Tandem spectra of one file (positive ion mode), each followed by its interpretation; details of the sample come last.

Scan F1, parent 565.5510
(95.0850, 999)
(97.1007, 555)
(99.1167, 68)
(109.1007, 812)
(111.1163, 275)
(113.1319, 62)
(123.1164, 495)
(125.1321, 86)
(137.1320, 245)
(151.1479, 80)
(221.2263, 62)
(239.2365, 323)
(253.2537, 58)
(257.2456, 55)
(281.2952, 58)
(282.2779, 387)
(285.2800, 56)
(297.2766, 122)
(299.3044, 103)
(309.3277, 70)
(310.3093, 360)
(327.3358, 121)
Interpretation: Small ions: 151.1479 C11H19+, 137.1320 C10H17+, 125.1321 C9H17+, 123.1164 C9H15+, 113.1319 C8H17+, 111.1163 C8H15+, 109.1007 C8H13+, 99.1167 C7H15+, 97.1007 C7H13+, 95.0850 C7H11+. Tentative formulas, best first: C37H73O3+ (68% of fragment height). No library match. RT 72.2 min.

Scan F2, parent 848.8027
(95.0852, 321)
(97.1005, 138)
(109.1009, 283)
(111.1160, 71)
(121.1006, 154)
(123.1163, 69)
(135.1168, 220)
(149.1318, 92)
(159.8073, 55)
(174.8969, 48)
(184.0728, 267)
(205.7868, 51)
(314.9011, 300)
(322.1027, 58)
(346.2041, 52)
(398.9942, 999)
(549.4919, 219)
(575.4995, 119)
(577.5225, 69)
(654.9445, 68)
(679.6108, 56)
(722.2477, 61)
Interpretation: Ion formula probably C54H106NO5+. This scan alone may not settle the call. RT 72.2 min.

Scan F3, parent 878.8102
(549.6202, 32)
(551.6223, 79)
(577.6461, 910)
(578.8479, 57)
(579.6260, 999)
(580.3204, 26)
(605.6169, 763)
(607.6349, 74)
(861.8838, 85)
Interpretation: Ion formula probably C55H108NO6+. This scan alone may not settle the call. RT 72.3 min.

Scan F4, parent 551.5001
(95.0851, 559) <C7H11+>
(97.1007, 182) <C7H13+>
(99.0802, 11)
(109.1008, 407) <C8H13+>
(111.1165, 88) <C8H15+>
(123.1165, 246) <C9H15+>
(125.1321, 27) <C9H17+>
(135.1164, 13)
(137.1322, 119) <C10H17+>
(151.1478, 44) <C11H19+>
(165.1634, 40) <C12H21+>
(179.1814, 13)
(211.2059, 17)
(221.2259, 46) <C16H29+>
(239.2366, 286) <C16H31O+>
(313.2708, 12)
(364.8674, 13)
(383.1391, 31)
(439.2025, 130)
(495.2652, 201)
(551.5015, 999) <precursor>
Interpretation: Ion formula C35H67O4+; adduct and structure open. RT 72.3 min.

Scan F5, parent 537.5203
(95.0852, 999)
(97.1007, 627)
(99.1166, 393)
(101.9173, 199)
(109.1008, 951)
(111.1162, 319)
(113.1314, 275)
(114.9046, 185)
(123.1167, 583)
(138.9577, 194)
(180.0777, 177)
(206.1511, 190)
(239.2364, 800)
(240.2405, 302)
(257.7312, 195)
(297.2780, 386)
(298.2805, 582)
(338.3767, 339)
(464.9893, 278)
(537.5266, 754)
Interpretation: Tentative formulas, best first: C35H69O3+ (56% of fragment height). Top candidate: [M+H]+ of C35H68O3. Assuming C35H69O3+: fragment formulas: 297.2780 C19H37O2+, 239.2364 C16H31O+, 123.1167 C9H15+, 113.1314 C8H17+, 111.1162 C8H15+, 109.1008 C8H13+, 99.1166 C7H15+, 97.1007 C7H13+, 95.0852 C7H11+. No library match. RT 72.5 min.

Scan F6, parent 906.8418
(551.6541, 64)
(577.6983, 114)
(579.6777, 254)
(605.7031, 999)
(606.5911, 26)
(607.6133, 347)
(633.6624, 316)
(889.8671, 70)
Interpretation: Ion formula probably C57H112NO6+. This scan alone may not settle the call. RT 72.5 min.

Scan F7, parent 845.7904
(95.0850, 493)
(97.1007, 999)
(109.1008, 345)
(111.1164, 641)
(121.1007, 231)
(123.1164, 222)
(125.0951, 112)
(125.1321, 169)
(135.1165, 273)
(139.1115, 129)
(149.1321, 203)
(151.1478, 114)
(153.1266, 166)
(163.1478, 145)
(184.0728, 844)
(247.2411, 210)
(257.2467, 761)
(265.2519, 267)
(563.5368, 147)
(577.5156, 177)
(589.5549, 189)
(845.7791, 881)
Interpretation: Small ions: 163.1478 C12H19+, 151.1478 C11H19+, 149.1321 C11H17+, 139.1115 C9H15O+, 135.1165 C10H15+, 125.1321 C9H17+, 123.1164 C9H15+, 121.1007 C9H13+, 111.1164 C8H15+, 109.1008 C8H13+, 97.1007 C7H13+, 95.0850 C7H11+. No confident formula. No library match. RT 72.6 min.

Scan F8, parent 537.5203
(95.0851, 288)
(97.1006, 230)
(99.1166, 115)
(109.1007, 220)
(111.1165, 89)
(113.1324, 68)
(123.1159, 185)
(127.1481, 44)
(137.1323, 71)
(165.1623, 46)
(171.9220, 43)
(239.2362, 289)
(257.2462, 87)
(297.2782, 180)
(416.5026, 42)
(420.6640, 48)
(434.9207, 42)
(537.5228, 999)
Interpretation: Tentative formulas, best first: C35H69O3+ (74% of fragment height). Top candidate: [M+H]+ of C35H68O3. Assuming C35H69O3+: assigned ions: 297.2782 C19H37O2+, 257.2462 C16H33O2+, 239.2362 C16H31O+, 137.1323 C10H17+, 127.1481 C9H19+, 123.1159 C9H15+, 113.1324 C8H17+, 111.1165 C8H15+, 109.1007 C8H13+, 99.1166 C7H15+, 97.1006 C7H13+, 95.0851 C7H11+. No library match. RT 72.6 min.

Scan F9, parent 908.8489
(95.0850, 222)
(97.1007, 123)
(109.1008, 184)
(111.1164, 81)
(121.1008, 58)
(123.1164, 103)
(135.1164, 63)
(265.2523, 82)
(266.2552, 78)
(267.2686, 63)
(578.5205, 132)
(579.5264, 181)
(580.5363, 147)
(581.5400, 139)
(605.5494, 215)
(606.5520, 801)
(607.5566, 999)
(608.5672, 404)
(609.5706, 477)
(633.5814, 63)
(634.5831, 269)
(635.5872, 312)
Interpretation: Ion formula probably C57H112NO6+. What was isolated is the M+2 isotope of that ion. RT 72.6 min.

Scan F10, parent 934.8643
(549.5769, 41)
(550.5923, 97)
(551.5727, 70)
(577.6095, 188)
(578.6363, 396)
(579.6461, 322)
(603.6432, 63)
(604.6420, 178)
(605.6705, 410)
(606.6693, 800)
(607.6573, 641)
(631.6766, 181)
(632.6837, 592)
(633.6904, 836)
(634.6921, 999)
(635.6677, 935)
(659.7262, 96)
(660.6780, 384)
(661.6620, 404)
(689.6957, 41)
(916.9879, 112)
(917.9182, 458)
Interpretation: Ion formula C59H114NO6+; adduct and structure open. What was isolated is the M+2 isotope of that ion. RT 72.6 min.

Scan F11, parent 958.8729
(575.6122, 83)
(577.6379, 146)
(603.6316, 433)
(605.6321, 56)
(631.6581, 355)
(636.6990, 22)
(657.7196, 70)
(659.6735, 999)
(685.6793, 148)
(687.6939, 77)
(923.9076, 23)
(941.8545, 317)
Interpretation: Ion formula probably C61H116NO6+. RT 72.6 min.

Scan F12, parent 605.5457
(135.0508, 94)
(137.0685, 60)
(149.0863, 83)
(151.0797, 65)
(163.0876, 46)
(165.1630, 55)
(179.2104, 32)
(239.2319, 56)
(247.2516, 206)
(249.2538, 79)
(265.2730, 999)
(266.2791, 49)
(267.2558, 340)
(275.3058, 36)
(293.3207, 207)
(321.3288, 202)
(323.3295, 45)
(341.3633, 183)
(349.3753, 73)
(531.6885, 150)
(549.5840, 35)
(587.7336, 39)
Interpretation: Ion formula C39H73O4+; adduct and structure open. This scan alone may not settle the call. RT 72.6 min.

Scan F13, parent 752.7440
(257.2471, 217) <C16H33O2+>
(283.2621, 243) <C18H35O2+>
(285.2795, 158)
(297.2775, 129) <C19H37O2+>
(311.2939, 999) <C20H39O2+>
(325.3095, 175) <C21H41O2+>
(339.3251, 858) <C22H43O2+>
(353.3414, 211) <C23H45O2+>
(367.3564, 585) <C24H47O2+>
(369.3740, 126)
(381.3710, 104) <C25H49O2+>
(395.3878, 224) <C26H51O2+>
(397.4029, 119) <C26H53O2+>
(400.9968, 113)
(423.4189, 543) <C28H55O2+>
(425.4358, 147) <C28H57O2+>
(437.4353, 176) <C29H57O2+>
(451.4497, 755) <C30H59O2+>
(465.4647, 163) <C31H61O2+>
(479.4808, 733) <C32H63O2+>
(493.4968, 116) <C33H65O2+>
(507.5118, 150) <C34H67O2+>
Interpretation: Ion formula probably C48H98NO4+. RT 72.6 min.

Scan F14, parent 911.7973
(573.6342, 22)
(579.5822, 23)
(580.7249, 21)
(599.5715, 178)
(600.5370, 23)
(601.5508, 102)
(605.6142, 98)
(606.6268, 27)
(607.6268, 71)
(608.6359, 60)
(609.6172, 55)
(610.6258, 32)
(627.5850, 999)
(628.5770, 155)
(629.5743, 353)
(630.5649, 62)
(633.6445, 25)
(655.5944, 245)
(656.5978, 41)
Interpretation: Ion formula C57H108NaO6+; adduct and structure open. This scan alone may not settle the call. RT 72.7 min.

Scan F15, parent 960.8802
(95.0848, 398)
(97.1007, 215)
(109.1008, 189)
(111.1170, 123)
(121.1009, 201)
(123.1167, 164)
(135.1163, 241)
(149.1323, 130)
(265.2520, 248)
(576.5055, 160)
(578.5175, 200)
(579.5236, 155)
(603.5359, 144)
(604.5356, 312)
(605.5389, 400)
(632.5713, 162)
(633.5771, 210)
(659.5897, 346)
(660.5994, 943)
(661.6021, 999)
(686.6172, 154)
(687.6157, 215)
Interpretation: Ion formula C61H116NO6+; adduct and structure open. What was isolated is the M+2 isotope of that ion. RT 72.7 min.

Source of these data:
Organism: Homo sapiens
Acquired on: LTQ Orbitrap Velos
Study design: Human Calu-3 2B4 lung cells were mock-treated or infected with MERS-CoV variants (icMERS, RFP-reporter, and deletion mutants delta16, delta35, delta4b) and sampled over a time course. Lipid extracts were analysed to study the host lipidome response to infection.
Preparation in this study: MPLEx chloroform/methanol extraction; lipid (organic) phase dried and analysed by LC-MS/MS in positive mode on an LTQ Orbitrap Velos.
Material: Calu-3 2B4 cells
Time: 7 hours
Method: lipidomics, positive mode
Treatment: MERS-CoV expressing RFP infection
Study: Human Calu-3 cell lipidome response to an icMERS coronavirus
